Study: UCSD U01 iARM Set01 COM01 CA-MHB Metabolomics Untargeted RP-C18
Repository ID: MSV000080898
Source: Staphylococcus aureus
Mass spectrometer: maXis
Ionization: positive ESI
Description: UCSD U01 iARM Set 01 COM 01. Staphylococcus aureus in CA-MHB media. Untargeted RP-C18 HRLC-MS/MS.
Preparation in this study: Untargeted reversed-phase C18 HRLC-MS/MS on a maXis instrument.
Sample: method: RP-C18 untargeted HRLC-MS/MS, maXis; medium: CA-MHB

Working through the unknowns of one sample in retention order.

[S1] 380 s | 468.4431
468.4450/58% [C29H58NO3+ precursor] 412.3773/5% [C25H50NO3+ (C4H8 lost)] 369.3593/28% 368.3545/100% [C23H46NO2+] 328.3221/21% [C20H42NO2+] 312.3003/12% 311.2978/48% 283.1811/6% 133.0891/5% 102.0952/16% 85.0700/4%
Assignment: [M+H]+ of C29H57NO3; a weak lead is CCCCCCCCCCCCCCCCCC(=O)OCCN1C(C)(C)CC(O)CC1(C)C or something close to it.
Possible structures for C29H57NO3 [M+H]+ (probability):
- CCCCCCCCCCCCCCCCCC(=O)OCCN1C(C)(C)CC(O)CC1(C)C: 0.62
- not listed: 0.38

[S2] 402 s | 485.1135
485.1160/100% [C23H21F3N2NaO3S+ precursor] 226.0522/16% 225.0610/17% [C9H9F3N2Na+] 223.0675/14% 133.0886/15%
Assignment: Tentative composition C23H21F3N2NaO3S+. This ion alone may not settle the call.

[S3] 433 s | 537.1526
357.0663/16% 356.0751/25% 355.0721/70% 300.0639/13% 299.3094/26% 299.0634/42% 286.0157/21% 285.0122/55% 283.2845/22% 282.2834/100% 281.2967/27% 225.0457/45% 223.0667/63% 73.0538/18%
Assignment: Likely siloxane background ion. A better scan would help confirm this.

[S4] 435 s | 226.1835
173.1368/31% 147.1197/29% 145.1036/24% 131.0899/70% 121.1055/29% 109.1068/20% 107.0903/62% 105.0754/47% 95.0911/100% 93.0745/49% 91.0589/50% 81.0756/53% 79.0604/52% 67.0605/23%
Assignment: Unassigned.

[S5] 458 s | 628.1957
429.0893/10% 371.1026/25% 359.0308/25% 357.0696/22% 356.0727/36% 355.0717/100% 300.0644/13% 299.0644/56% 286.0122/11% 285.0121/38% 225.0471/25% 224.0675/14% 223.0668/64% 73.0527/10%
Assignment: Likely siloxane background ion.

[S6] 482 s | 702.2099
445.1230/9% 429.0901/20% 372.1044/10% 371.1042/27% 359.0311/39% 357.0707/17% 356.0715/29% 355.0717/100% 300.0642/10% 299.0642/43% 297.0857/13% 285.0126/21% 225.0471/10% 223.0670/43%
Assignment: Likely siloxane background ion.

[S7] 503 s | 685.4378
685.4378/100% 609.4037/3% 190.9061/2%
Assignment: [M+Na]+ of C42H63O4P, probably Tris(2,4-di-tert-butylphenyl)phosphate, CC(C)(C)c1ccc(OP(=O)(Oc2ccc(C(C)(C)C)cc2C(C)(C)C)Oc2ccc(C(C)(C)C)cc2C(C)(C)C)c(C(C)(C)C)c1. Likely class: Organic phosphoric acids and derivatives. This ion alone may not settle the call.

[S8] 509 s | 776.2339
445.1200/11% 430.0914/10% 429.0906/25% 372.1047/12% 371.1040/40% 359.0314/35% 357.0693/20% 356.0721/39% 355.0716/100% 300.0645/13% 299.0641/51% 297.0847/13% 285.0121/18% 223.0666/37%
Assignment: Likely siloxane background ion.
